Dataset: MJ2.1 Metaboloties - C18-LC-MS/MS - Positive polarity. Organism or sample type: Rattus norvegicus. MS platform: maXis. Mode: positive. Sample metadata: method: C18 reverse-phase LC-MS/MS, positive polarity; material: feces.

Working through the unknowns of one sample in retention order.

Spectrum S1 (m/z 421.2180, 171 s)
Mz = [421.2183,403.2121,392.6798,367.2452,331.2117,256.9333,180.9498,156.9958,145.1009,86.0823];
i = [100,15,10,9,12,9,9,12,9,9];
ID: Ion formula probably C21H34NaO7+. A better scan would help confirm this.

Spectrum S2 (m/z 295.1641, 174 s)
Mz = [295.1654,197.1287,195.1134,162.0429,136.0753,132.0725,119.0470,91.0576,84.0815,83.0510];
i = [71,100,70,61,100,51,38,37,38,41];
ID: Ion formula probably C15H23N2O4+. A better scan would help confirm this. Some main peaks are unassigned, so the spectrum may be mixed.

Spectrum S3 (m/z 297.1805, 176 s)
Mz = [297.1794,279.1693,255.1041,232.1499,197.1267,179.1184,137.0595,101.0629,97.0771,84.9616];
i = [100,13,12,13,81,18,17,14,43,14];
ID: Ion formula probably C15H25N2O4+. A better scan would help confirm this.
